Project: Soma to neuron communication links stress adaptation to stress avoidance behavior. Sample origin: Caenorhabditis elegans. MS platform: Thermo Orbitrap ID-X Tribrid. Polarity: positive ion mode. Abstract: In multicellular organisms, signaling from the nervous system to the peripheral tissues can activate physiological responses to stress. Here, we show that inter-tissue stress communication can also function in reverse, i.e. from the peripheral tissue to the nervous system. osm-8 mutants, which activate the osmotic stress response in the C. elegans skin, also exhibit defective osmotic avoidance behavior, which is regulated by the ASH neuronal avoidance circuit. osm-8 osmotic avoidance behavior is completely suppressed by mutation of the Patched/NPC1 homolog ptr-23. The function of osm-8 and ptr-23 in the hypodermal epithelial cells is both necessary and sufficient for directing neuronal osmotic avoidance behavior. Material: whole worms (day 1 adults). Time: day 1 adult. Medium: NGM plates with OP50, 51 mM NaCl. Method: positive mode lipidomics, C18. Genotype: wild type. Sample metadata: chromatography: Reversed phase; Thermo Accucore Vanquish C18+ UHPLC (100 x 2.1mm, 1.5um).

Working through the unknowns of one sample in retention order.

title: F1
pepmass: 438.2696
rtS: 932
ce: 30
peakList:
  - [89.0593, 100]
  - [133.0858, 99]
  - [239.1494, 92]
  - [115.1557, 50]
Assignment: Best ion formula, uncertain: C20H40NO9+. This spectrum alone may not be enough to confirm it. (p = 0.79) The spectrum may be mixed.

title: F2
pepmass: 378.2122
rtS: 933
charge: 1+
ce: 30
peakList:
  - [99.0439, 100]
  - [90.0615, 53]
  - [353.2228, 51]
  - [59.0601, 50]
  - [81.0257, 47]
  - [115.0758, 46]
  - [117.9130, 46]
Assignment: The ion is C17H32NO8+. This scan alone may not settle the call. Some main peaks are unassigned, so the spectrum may be mixed.

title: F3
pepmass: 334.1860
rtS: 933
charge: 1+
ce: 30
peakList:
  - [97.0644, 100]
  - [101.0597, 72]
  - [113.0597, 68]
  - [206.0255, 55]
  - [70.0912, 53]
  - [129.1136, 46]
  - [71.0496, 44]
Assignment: The ion is C15H28NO7+. This scan alone may not settle the call. (p = 0.94)

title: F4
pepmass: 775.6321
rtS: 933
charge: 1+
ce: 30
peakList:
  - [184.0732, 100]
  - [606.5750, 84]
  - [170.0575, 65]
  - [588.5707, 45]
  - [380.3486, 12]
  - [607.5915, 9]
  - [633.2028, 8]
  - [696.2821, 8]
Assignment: Probably PE-Cer 41:1;O3, C43H87N2O7P, as [M+H]+. (p = 0.72)

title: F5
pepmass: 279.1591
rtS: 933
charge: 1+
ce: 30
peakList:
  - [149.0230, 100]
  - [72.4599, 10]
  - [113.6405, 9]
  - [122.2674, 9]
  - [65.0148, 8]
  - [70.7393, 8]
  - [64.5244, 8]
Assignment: Tentatively Dibutyl phthalate, CCCCOC(=O)c1ccccc1C(=O)OCCCC or a related isomer (C16H22O4, [M+H]+). Class: Benzene and substituted derivatives. This scan alone may not settle the call. (p = 0.50).
Structure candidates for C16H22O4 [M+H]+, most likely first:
  0.29 Dibutyl phthalate, CCCCOC(=O)c1ccccc1C(=O)OCCCC
  0.09 Diisobutyl phthalate, CC(C)COC(=O)c1ccccc1C(=O)OCC(C)C
  0.06 Octyl hydrogen phthalate, CCCCCCCCOC(=O)c1ccccc1C(=O)O
  0.56 none of these

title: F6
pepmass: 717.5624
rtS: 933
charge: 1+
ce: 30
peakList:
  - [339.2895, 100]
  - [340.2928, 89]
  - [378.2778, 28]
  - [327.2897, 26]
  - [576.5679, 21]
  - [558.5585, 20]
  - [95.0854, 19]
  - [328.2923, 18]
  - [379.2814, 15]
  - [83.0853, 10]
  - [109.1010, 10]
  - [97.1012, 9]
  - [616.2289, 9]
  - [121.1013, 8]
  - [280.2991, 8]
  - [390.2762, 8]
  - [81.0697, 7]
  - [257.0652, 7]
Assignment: The ion is C40H79NO7P+. Class: Glycerophospholipids. What was isolated is the M+1 isotope of that ion. (p = 0.96)

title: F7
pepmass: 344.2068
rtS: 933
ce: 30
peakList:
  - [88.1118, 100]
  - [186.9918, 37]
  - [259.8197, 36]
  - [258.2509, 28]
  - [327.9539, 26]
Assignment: Best ion formula, uncertain: C17H30NO6+. Another ion of the same compound would help confirm this. Some main peaks are unassigned, so the spectrum may be mixed. The spectrum may be mixed.

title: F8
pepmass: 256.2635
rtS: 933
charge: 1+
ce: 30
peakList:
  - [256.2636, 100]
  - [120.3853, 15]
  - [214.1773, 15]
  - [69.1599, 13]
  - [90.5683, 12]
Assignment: The ion is C16H34NO+. Possibly formed in the source.

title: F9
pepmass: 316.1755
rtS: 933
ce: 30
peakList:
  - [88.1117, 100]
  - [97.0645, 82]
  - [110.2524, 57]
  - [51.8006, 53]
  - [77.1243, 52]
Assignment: Best ion formula, uncertain: C15H26NO6+. This scan alone may not settle the call. (p = 0.88) The spectrum may be mixed.

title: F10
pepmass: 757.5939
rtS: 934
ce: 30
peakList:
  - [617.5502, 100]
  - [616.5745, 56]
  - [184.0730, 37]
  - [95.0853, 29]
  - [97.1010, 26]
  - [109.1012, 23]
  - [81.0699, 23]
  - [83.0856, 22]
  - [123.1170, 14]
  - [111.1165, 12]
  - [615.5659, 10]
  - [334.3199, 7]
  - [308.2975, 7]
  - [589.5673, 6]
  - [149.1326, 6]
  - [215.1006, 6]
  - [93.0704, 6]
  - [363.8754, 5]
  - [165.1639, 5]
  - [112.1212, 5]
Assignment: Best ion formula, uncertain: C43H83NO7P+. What was isolated is the M+1 isotope of that ion. (p = 0.72)

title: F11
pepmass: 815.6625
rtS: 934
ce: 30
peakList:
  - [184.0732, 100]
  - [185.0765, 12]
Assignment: A weak lead: PC O-38:3, C46H88NO7P, [M+NH4]+. (p = 0.57) The spectrum may be mixed.

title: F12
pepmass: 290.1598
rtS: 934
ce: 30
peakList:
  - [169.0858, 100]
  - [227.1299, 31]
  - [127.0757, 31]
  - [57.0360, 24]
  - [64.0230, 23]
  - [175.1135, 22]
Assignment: The ion is C13H24NO6+. This scan alone may not settle the call. (p = 0.93)

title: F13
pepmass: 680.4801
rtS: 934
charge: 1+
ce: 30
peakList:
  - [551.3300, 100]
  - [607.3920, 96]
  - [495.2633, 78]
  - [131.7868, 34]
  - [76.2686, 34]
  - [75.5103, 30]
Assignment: Best ion formula, uncertain: C42H67NO4P+. This scan alone may not settle the call.

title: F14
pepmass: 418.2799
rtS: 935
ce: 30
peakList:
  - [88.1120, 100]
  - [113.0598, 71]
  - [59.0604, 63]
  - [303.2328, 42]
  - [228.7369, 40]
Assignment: Best ion formula, uncertain: C21H40NO7+. This scan alone may not settle the call. (p = 0.83) The spectrum may be mixed.

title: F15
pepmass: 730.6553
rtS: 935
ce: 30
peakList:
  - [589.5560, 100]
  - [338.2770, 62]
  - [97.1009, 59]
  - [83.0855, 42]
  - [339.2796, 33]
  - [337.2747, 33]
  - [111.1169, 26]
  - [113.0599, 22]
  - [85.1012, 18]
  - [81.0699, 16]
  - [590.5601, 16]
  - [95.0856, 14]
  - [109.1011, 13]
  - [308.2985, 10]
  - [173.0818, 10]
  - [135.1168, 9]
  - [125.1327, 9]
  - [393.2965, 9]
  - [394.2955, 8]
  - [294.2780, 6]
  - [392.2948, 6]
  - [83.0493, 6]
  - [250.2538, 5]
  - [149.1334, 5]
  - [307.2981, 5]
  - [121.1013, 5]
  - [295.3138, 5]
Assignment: Small ions: 113.0599 C6H9O2+, 111.1169 C8H15+, 109.1011 C8H13+, 97.1009 C7H13+, 95.0856 C7H11+, 85.1012 C6H13+, 83.0855 C6H11+, 81.0699 C6H9+. The spectrum may be mixed.

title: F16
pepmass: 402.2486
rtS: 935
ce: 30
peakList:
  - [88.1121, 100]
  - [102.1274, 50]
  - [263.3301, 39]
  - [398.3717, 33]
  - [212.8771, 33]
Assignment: Best ion formula, uncertain: C20H36NO7+. This scan alone may not settle the call. (p = 0.71) The spectrum may be mixed.

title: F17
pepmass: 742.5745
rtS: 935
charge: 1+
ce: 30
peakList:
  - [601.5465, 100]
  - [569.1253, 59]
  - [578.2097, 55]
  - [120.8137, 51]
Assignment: Best ion formula, uncertain: C42H81NO7P+. Some main peaks are unassigned, so the spectrum may be mixed.

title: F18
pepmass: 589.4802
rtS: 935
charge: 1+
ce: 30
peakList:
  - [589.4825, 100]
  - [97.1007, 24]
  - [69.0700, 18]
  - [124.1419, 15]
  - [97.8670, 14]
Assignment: Best ion formula, uncertain: C35H66NaO5+.

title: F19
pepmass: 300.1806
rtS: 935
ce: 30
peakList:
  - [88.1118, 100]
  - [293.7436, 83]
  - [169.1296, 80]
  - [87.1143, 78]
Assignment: Best ion formula, uncertain: C15H26NO5+. This scan alone may not settle the call.
